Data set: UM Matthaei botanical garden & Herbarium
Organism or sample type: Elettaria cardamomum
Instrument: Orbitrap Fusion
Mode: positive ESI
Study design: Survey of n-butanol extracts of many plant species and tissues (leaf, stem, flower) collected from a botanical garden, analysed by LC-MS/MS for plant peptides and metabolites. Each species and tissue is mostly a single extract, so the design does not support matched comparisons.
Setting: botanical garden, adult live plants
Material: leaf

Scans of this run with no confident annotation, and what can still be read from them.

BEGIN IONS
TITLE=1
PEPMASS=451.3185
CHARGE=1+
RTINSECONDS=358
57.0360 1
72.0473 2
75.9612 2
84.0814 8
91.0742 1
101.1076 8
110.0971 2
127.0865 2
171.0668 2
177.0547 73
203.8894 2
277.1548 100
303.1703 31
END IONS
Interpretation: By mass alone: 101.1076 C5H13N2+, 84.0814 C5H10N+.

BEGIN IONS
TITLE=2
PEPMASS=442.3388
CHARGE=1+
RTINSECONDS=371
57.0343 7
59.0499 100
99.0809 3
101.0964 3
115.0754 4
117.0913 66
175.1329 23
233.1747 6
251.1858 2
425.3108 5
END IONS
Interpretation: [M+NH4]+ of C21H44O8, probably PPG (7), CC(O)COC(C)COC(C)COC(C)COC(C)COC(C)COC(C)CO.
Chance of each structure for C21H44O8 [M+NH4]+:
86% PPG (7), CC(O)COC(C)COC(C)COC(C)COC(C)COC(C)COC(C)CO
3% CC(O)COCC(C)OCC(C)OCC(C)OCC(C)OCC(C)OCC(C)O
11% something else
Assigned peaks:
57.0343: C3H5O+
59.0499: C3H7O+
115.0754: C6H11O2+
117.0913: C6H13O2+
175.1329: C9H19O3+
233.1747: C12H25O4+
425.3108: C21H45O8+

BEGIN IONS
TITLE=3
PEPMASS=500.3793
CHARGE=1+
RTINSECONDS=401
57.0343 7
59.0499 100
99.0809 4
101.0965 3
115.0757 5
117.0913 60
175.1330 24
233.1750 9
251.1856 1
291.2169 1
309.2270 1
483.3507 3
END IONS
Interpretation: [M+NH4]+ of C24H50O9, probably PPG (8), CC(O)COC(C)COC(C)COC(C)COC(C)COC(C)COC(C)COC(C)CO.
Chance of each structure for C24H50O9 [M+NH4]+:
72% PPG (8), CC(O)COC(C)COC(C)COC(C)COC(C)COC(C)COC(C)COC(C)CO
6% CC(O)COC(C)COC(C)COC(C)COCC(C)OCC(C)OCC(C)OCC(C)O
22% something else
Assigned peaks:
57.0343: C3H5O+
59.0499: C3H7O+
99.0809: C6H11O+
115.0757: C6H11O2+
117.0913: C6H13O2+
175.1330: C9H19O3+
233.1750: C12H25O4+

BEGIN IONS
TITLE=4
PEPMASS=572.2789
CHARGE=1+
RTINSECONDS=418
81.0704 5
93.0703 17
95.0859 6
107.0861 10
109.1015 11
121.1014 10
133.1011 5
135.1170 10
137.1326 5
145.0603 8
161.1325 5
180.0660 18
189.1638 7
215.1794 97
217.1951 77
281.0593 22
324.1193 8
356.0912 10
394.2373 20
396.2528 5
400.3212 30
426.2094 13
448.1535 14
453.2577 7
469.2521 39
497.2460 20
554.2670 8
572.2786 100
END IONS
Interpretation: Precursor loses C2H5NO2 to 497.2460. By mass alone: 161.1325 C12H17+, 145.0603 C5H9N2O3+, 137.1326 C10H17+, 135.1170 C10H15+, 133.1011 C10H13+, 121.1014 C9H13+, 109.1015 C8H13+, 107.0861 C8H11+, 95.0859 C7H11+, 93.0703 C7H9+, 81.0704 C6H9+. Candidate ion formulas, none certain: C31H43NO7P+ (97% of fragment height); C30H42N3O6S+ (100% of fragment height).

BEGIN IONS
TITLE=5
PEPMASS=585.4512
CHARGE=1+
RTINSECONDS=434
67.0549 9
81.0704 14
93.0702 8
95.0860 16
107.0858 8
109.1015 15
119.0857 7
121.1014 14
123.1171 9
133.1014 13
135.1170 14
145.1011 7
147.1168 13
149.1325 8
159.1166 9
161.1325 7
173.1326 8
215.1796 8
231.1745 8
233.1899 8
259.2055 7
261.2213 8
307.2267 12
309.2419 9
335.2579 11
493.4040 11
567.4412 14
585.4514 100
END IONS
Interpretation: Tentative composition C37H61O5+.
Assigned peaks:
67.0549: C5H7+
81.0704: C6H9+
93.0702: C7H9+
95.0860: C7H11+
107.0858: C8H11+
109.1015: C8H13+
119.0857: C9H11+
121.1014: C9H13+
123.1171: C9H15+
133.1014: C10H13+
135.1170: C10H15+
145.1011: C11H13+
147.1168: C11H15+
149.1325: C11H17+
159.1166: C12H15+
161.1325: C12H17+
173.1326: C13H17+
215.1796: C16H23+
231.1745: C16H23O+
233.1899: C16H25O+
259.2055: C18H27O+
261.2213: C18H29O+
307.2267: C19H31O3+
309.2419: C19H33O3+
335.2579: C21H35O3+
493.4040: C34H53O2+
567.4412: C37H59O4+
585.4514: C37H61O5+ precursor

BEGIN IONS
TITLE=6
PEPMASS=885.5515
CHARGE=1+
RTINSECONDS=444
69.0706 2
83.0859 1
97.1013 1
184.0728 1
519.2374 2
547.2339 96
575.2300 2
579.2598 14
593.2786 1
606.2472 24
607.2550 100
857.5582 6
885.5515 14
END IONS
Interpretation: Tentatively Pheophytin-b, C=Cc1c(C)c2cc3nc(c4c5[nH]c(cc6nc(cc1[nH]2)C(C=O)=C6CC)c(C)c5C(=O)C4C(=O)OC)C(CCC(=O)OCC=C(C)CCCC(C)CCCC(C)CCCC(C)C)C3C or a related isomer (C55H72N4O6, [M+H]+).
Chance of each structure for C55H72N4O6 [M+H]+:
67% Pheophytin-b, C=Cc1c(C)c2cc3nc(c4c5[nH]c(cc6nc(cc1[nH]2)C(C=O)=C6CC)c(C)c5C(=O)C4C(=O)OC)C(CCC(=O)OCC=C(C)CCCC(C)CCCC(C)CCCC(C)C)C3C
33% something else
Assigned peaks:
547.2339: C33H31N4O4+
579.2598: C34H35N4O5+
606.2472: C35H34N4O6+•
607.2550: C35H35N4O6+
857.5582: C54H73N4O5+
885.5515: C55H73N4O6+ precursor

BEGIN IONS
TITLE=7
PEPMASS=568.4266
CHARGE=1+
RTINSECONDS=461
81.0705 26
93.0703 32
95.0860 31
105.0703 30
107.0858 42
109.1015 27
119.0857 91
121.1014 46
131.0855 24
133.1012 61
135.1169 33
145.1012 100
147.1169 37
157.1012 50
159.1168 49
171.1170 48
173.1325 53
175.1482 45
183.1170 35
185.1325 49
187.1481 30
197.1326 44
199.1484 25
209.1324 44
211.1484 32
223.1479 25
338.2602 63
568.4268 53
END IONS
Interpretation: By mass alone: 173.1325 C13H17+, 171.1170 C13H15+, 159.1168 C12H15+, 157.1012 C12H13+, 147.1169 C11H15+, 145.1012 C11H13+, 135.1169 C10H15+, 133.1012 C10H13+, 131.0855 C10H11+, 121.1014 C9H13+, 119.0857 C9H11+, 109.1015 C8H13+, 107.0858 C8H11+, 105.0703 C8H9+, 95.0860 C7H11+, 93.0703 C7H9+, 81.0705 C6H9+. Candidate ion formulas, none certain: C38H54N3O+ (100% of fragment height).

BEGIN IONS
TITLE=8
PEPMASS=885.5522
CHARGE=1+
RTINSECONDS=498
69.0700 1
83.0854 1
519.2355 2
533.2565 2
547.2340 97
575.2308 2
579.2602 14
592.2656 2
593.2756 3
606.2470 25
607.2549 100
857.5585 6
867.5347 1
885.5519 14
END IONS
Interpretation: Tentatively Pheophytin-b, C=Cc1c(C)c2cc3nc(c4c5[nH]c(cc6nc(cc1[nH]2)C(C=O)=C6CC)c(C)c5C(=O)C4C(=O)OC)C(CCC(=O)OCC=C(C)CCCC(C)CCCC(C)CCCC(C)C)C3C or a related isomer (C55H72N4O6, [M+H]+).
Chance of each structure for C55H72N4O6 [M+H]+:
67% Pheophytin-b, C=Cc1c(C)c2cc3nc(c4c5[nH]c(cc6nc(cc1[nH]2)C(C=O)=C6CC)c(C)c5C(=O)C4C(=O)OC)C(CCC(=O)OCC=C(C)CCCC(C)CCCC(C)CCCC(C)C)C3C
33% something else
Assigned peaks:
547.2340: C33H31N4O4+
579.2602: C34H35N4O5+
606.2470: C35H34N4O6+•
607.2549: C35H35N4O6+
857.5585: C54H73N4O5+
885.5519: C55H73N4O6+ precursor

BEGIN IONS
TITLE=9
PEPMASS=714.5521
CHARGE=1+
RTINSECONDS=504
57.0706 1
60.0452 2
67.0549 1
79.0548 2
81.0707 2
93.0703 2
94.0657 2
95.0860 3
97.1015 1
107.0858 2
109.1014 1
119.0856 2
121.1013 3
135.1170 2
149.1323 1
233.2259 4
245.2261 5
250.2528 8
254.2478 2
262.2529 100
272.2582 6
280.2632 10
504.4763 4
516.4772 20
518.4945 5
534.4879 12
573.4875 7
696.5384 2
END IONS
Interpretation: A weak lead: HexCer 34:2;O3, C40H75NO9, [M+H]+.
Assigned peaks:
233.2259: C17H29+
245.2261: C18H29+
250.2528: C17H32N+
262.2529: C18H32N+
272.2582: C16H34NO2+
280.2632: C18H34NO+
516.4772: C34H62NO2+
518.4945: C34H64NO2+
534.4879: C34H64NO3+
573.4875: C37H65O4+

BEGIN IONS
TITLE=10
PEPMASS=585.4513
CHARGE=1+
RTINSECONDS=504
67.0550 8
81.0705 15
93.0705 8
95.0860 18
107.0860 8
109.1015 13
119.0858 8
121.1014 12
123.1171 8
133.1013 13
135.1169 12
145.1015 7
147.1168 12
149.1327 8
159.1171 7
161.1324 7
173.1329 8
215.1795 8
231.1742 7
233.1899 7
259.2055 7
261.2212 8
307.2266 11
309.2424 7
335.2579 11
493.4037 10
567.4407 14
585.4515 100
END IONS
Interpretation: Tentative composition C37H61O5+.
Assigned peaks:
67.0550: C5H7+
81.0705: C6H9+
93.0705: C7H9+
95.0860: C7H11+
107.0860: C8H11+
109.1015: C8H13+
119.0858: C9H11+
121.1014: C9H13+
123.1171: C9H15+
133.1013: C10H13+
135.1169: C10H15+
145.1015: C11H13+
147.1168: C11H15+
149.1327: C11H17+
159.1171: C12H15+
161.1324: C12H17+
173.1329: C13H17+
215.1795: C16H23+
231.1742: C16H23O+
233.1899: C16H25O+
259.2055: C18H27O+
261.2212: C18H29O+
307.2266: C19H31O3+
309.2424: C19H33O3+
335.2579: C21H35O3+
493.4037: C34H53O2+
567.4407: C37H59O4+
585.4515: C37H61O5+ precursor

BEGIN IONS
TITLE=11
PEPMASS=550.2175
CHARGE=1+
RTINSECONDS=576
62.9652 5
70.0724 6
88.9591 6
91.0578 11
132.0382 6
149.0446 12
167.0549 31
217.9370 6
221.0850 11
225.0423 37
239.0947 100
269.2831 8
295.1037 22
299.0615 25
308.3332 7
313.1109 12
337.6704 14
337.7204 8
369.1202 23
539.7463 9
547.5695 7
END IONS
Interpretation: Reads as siloxane background ion.
